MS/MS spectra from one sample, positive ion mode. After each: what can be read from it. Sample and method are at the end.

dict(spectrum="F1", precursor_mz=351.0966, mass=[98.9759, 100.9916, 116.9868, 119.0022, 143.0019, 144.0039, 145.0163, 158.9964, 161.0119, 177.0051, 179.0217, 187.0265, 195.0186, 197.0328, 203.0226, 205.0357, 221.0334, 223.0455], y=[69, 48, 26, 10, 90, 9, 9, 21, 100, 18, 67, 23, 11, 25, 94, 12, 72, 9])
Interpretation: Likely calcium adduct ion: CaC12H23O9+. Eluted at 24 s.

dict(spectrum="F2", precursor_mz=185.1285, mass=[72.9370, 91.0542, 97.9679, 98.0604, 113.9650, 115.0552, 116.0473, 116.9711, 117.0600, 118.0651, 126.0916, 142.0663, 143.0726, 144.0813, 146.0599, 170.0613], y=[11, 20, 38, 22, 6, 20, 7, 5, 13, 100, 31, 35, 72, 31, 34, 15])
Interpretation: Best ion formula, uncertain: C9H17N2O2+. Much of the strong signal is not assigned to this ion. Eluted at 63 s.

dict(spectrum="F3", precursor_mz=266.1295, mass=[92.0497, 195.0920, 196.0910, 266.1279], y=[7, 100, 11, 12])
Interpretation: Ion C16H16N3O+, likely [M+H]+ of C16H15N3O; structure open. Eluted at 198 s.

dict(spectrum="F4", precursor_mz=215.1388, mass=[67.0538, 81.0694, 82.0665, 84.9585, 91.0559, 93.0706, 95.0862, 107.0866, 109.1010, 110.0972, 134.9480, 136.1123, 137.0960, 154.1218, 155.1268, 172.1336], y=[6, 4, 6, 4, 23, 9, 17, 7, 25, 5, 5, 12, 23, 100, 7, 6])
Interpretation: Best ion formula, uncertain: C10H19N2O3+. Eluted at 212 s.

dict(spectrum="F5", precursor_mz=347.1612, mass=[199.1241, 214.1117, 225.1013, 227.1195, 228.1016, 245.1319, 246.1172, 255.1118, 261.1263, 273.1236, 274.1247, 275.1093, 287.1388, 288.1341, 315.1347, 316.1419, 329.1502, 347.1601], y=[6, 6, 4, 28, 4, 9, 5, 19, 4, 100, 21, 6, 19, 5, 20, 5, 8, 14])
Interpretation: Mass differences fit CH4O to 315.1347. Composition C18H23N2O5+; not identified further. A better scan would help confirm this. Eluted at 215 s.

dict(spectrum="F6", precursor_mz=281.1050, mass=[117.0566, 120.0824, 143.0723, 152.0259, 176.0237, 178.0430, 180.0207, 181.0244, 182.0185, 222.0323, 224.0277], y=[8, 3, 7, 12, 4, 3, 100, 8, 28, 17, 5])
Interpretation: Mass differences fit C3H9N to 222.0323. Ranked ion formulas (unconfirmed): C14H18ClN2O2+ 0.13. Eluted at 217 s.

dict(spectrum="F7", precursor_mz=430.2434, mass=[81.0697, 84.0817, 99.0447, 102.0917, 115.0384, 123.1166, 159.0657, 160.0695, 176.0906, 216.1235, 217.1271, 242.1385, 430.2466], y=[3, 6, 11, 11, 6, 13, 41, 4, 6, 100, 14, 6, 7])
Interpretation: Assigned ions: 216.1235 C10H18NO4+, 159.0657 C7H11O4+, 123.1166 C9H15+, 102.0917 C5H12NO+. Likely COC(=O)CCC(=O)OCCN1C(C)(C)CC(OC(=O)CCC(=O)OC)CC1(C)C (C21H35NO8, [M+H]+). Likely class: Carboxylic acids and derivatives. Eluted at 239 s.
Structure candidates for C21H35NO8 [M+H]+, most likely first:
  0.78 COC(=O)CCC(=O)OCCN1C(C)(C)CC(OC(=O)CCC(=O)OC)CC1(C)C
  0.22 something else

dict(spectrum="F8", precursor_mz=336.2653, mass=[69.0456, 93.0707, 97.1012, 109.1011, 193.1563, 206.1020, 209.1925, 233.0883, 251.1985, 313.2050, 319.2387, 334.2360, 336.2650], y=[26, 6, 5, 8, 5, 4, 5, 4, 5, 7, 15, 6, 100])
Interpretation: Mass differences fit NH3 to 319.2387. Peaks explained: 319.2387 C19H31N2O2+, 69.0456 C3H5N2+. Best ion formula, uncertain: C19H34N3O2+. Eluted at 274 s.

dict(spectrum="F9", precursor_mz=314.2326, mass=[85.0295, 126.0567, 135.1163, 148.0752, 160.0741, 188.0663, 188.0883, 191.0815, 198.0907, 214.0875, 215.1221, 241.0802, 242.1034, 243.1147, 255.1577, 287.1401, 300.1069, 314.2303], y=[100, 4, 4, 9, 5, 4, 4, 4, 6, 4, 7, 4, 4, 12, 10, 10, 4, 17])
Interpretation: Best ion formula, uncertain: C17H32NO4+. Likely class: Fatty Acyls. Eluted at 310 s.

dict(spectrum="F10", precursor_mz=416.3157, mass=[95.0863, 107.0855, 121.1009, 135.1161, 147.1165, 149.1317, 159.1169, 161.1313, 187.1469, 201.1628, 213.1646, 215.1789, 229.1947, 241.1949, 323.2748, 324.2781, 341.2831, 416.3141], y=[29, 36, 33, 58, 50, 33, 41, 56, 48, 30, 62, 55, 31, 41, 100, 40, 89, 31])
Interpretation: Mass differences fit C2H5NO2 to 341.2831. Likely Glycolithocholic acid, CC(CCC(=O)NCC(=O)O)C1CCC2C3CCC4CC(O)CCC4(C)C3CCC12C or a close isomer (C26H43NO4, [M+H-H2O]+). Likely class: Steroids and steroid derivatives. Eluted at 339 s.
Structure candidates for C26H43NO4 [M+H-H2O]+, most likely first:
  0.22 Glycolithocholic acid, CC(CCC(=O)NCC(=O)O)C1CCC2C3CCC4CC(O)CCC4(C)C3CCC12C
  0.78 something else

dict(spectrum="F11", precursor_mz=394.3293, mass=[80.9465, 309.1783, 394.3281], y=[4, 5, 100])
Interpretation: Composition C22H45NNaO3+; not identified further. Another ion of the same compound would help confirm this. Eluted at 443 s.

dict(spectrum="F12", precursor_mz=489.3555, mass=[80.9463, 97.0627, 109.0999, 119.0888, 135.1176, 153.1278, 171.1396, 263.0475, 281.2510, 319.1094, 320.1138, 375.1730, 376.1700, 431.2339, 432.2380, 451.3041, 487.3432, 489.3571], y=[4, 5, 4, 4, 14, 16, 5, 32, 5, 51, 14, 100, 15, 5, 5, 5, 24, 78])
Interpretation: Low-mass fragments fit 153.1278 C10H17O+, 135.1176 C10H15+. Eluted at 501 s.

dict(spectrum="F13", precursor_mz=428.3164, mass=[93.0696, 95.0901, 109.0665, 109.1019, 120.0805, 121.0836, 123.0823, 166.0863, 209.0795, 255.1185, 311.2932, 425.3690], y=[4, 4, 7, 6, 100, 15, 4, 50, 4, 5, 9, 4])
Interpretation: Tentatively the lipid FA 18:2 amide of phenylalanine (C27H41NO3, [M+H]+). Eluted at 515 s.

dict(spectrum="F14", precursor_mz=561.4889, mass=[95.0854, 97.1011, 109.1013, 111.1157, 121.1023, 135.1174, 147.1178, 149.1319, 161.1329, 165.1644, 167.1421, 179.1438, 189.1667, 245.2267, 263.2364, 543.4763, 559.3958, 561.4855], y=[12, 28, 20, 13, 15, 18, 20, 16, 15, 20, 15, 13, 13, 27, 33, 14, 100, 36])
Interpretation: Fragment formulas: 263.2364 C18H31O+, 245.2267 C18H29+, 109.1013 C8H13+, 97.1011 C7H13+. Composition C36H65O4+; not identified further. Likely class: Fatty Acyls. Eluted at 517 s.

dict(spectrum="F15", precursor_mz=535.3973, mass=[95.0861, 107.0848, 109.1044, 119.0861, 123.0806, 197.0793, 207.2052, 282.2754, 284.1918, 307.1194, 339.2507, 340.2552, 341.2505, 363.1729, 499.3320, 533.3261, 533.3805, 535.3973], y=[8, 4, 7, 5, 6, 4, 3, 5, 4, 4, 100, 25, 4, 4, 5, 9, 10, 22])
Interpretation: Low-mass fragments fit 123.0806 C8H11O+, 95.0861 C7H11+. Eluted at 526 s.

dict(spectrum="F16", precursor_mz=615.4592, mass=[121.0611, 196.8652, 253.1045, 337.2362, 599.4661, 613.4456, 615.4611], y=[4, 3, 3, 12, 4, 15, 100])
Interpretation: Assigned ions: 337.2362 C18H34NaO4+, 253.1045 C11H18NaO5+. Ion C36H64NaO6+, likely [M+Na]+ of C36H64O6; structure open. Eluted at 554 s.

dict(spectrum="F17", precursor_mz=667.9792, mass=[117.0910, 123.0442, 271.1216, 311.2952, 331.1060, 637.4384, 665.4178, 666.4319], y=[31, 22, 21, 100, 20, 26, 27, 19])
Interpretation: Low-mass fragments fit 123.0442 C7H7O2+, 117.0910 C6H13O2+. Eluted at 562 s.

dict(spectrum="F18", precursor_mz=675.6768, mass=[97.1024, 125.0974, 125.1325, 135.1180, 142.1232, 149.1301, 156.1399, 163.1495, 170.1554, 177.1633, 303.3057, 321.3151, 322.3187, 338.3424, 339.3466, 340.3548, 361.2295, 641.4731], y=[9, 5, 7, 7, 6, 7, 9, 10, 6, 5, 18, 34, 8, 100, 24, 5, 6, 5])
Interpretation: Tentatively the lipid FA 22:1 amide (C22H43NO, [2M+H]+). Another ion of the same compound would help confirm this. Eluted at 585 s.

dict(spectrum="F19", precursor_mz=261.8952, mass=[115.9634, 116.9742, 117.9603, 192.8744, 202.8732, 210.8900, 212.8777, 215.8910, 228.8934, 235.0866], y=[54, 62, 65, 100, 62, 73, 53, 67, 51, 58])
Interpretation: Likely inorganic or metal-containing ion. Eluted at 680 s.

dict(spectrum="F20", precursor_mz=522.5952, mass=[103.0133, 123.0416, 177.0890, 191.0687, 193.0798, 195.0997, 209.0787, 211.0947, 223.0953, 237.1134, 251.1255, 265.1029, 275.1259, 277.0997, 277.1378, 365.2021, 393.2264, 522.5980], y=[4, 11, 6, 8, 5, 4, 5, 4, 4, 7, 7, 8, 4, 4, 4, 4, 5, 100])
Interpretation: Best ion formula, uncertain: C36H76N+. A better scan would help confirm this. Eluted at 745 s.

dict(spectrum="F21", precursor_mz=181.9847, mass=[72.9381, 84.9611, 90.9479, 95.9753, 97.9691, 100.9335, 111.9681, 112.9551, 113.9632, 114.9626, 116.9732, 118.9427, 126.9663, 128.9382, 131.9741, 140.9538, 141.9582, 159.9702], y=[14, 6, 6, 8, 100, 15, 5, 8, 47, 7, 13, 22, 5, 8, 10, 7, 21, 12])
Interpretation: Likely inorganic or metal-containing ion. Eluted at 820 s.

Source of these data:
Source: Homo sapiens
Instrument: maXis
Preparation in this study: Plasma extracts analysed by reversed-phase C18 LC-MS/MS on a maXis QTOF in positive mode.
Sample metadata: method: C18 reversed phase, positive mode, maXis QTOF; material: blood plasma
Project: ONR - Human-Plasma - QTOF
